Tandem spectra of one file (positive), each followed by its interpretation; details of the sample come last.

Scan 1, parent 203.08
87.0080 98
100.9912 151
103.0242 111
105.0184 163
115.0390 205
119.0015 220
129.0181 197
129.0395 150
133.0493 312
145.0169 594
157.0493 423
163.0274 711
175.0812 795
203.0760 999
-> By mass alone: 157.0493 C7H9O4+, 133.0493 C5H9O4+, 129.0181 C5H5O4+. Retention time: 2536 s.

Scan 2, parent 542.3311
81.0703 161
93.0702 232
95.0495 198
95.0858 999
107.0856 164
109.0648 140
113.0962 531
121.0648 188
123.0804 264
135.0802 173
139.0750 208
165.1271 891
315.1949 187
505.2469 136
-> By mass alone: 165.1271 C11H17O+, 135.0802 C9H11O+, 123.0804 C8H11O+, 121.0648 C8H9O+, 113.0962 C7H13O+, 109.0648 C7H9O+, 107.0856 C8H11+, 95.0858 C7H11+, 93.0702 C7H9+. Retention time: 2572 s.

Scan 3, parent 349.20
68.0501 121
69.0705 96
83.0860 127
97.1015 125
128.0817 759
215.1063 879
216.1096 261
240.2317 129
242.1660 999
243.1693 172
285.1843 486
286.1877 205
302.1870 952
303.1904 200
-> By mass alone: 128.0817 C5H10N3O+, 97.1015 C7H13+. Retention time: 2535 s.

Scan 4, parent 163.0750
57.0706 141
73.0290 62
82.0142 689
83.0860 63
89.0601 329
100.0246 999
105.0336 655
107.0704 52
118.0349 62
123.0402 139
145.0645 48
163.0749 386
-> By mass alone: 89.0601 C4H9O2+. Often a marker: 89.0601 (polyethylene glycol unit); isomers are possible. Retention time: 2555 s.

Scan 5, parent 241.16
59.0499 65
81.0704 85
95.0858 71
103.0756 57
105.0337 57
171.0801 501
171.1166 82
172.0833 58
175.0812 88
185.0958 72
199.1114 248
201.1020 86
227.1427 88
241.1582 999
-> By mass alone: 171.1166 C13H15+, 95.0858 C7H11+. Retention time: 2538 s.

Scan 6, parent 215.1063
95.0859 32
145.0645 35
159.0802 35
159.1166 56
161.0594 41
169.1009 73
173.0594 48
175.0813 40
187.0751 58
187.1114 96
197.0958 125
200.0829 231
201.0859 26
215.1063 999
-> By mass alone: 169.1009 C13H13+, 159.1166 C12H15+, 95.0859 C7H11+. Retention time: 2545 s.

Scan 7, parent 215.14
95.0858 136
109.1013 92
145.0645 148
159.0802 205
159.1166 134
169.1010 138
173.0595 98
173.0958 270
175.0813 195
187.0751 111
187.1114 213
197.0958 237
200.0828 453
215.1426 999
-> By mass alone: 169.1010 C13H13+, 159.1166 C12H15+, 109.1013 C8H13+, 95.0858 C7H11+. Retention time: 2552 s.

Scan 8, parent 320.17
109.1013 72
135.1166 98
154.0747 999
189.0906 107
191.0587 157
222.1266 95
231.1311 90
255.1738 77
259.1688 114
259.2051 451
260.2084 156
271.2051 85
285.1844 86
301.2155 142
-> By mass alone: 109.1013 C8H13+. Retention time: 2568 s.

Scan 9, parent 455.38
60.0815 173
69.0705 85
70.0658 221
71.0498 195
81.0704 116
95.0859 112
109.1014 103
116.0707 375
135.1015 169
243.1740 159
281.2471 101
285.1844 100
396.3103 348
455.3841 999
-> By mass alone: 135.1015 C6H15O3+, 116.0707 C5H10NO2+, 109.1014 C8H13+, 95.0859 C7H11+. Retention time: 2567 s.

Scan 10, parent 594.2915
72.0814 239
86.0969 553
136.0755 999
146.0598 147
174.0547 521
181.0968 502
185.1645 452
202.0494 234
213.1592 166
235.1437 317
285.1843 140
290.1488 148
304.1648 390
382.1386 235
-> By mass alone: 136.0755 C8H10NO+. Often a marker: 136.0755 (tyrosine immonium); isomers are possible. Retention time: 2543 s.

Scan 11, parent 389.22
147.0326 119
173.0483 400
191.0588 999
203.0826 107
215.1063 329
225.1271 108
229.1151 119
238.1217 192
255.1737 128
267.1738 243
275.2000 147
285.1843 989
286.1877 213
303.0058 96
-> Unassigned. Retention time: 2544 s.

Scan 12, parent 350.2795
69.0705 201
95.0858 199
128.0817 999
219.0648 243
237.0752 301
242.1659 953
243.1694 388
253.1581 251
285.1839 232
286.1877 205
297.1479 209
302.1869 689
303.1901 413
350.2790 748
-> By mass alone: 128.0817 C5H10N3O+, 95.0858 C7H11+. Retention time: 2546 s.

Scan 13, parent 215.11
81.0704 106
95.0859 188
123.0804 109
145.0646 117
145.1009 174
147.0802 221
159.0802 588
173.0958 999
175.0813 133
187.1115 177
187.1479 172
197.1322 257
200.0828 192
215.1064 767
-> By mass alone: 123.0804 C8H11O+, 95.0859 C7H11+. Retention time: 2566 s.

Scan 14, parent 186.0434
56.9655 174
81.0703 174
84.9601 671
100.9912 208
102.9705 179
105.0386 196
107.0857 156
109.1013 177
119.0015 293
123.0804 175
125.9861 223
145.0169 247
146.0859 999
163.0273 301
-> By mass alone: 123.0804 C8H11O+, 107.0857 C8H11+. Retention time: 2554 s.

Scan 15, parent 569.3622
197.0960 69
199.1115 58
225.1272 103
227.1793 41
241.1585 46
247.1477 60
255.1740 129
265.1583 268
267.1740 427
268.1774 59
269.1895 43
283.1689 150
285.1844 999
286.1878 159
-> Possibly a dimer of the ion at 285.1844. Retention time: 2548 s.

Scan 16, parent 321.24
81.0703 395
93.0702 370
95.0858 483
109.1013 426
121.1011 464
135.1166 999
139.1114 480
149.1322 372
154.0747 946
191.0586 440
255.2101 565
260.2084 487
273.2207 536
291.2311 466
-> By mass alone: 139.1114 C9H15O+, 121.1011 C9H13+, 109.1013 C8H13+, 95.0858 C7H11+, 93.0702 C7H9+. Retention time: 2563 s.

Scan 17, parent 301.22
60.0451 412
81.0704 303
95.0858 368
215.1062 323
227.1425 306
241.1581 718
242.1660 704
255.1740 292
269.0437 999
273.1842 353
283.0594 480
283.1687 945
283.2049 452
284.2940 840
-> By mass alone: 95.0858 C7H11+. Retention time: 2567 s.

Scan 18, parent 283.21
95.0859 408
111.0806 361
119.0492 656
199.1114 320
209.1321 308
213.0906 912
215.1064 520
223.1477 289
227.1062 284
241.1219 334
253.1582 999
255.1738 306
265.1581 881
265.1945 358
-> By mass alone: 111.0806 C7H11O+, 95.0859 C7H11+. Retention time: 2542 s.

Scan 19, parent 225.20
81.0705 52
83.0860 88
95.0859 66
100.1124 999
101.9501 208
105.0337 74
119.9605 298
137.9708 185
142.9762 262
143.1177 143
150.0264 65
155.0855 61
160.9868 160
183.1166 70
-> No confident match or formula. Retention time: 2575 s.

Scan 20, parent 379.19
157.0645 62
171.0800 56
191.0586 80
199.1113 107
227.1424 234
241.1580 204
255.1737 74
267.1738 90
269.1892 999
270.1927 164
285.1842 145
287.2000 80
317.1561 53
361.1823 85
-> No annotation. Retention time: 2552 s.

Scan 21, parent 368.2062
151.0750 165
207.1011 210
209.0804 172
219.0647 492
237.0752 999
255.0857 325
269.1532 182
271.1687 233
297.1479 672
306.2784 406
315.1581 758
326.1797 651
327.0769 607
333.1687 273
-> No annotation. Retention time: 2537 s.

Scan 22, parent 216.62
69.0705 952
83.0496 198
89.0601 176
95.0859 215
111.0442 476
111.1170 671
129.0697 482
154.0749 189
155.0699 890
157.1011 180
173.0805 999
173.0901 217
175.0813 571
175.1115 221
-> Unknown. Retention time: 2577 s.

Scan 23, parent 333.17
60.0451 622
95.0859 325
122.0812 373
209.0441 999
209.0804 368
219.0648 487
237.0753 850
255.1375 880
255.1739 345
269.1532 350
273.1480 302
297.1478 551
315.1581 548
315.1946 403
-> By mass alone: 122.0812 C4H12NO3+, 95.0859 C7H11+. Retention time: 2539 s.

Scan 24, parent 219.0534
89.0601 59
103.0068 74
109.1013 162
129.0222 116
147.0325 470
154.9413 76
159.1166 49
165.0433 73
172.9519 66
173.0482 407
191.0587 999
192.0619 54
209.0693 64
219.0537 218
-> By mass alone: 89.0601 C4H9O2+. Retention time: 2538 s.

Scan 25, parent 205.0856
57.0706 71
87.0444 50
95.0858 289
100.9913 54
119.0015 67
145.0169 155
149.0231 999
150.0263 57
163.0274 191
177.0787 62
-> By mass alone: 95.0858 C7H11+, 87.0444 C4H7O2+. Retention time: 2556 s.

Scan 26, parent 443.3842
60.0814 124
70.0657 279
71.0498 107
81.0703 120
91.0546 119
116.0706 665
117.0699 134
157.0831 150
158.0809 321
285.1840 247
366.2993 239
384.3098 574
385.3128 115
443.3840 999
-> By mass alone: 158.0809 C7H12NO3+, 117.0699 C9H9+, 116.0706 C5H10NO2+. Retention time: 2545 s.

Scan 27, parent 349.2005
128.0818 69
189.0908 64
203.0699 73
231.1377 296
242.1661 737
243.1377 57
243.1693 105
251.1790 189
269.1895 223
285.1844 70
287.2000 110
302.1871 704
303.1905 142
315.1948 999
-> Reads as calcium adduct ion (CaC18H33N2S+). Retention time: 2571 s.

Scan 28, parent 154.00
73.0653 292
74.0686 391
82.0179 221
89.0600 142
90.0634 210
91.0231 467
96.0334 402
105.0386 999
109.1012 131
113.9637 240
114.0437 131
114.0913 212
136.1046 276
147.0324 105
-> No annotation. Retention time: 2558 s.

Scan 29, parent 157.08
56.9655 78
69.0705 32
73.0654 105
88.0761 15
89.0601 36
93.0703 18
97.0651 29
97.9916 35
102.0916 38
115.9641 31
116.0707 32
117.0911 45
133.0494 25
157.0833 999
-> Unknown. Retention time: 2572 s.

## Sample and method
Organism: Aspergillus wentii
Instrument: Q Exactive
Study: FAC-MS A terreus
Accession: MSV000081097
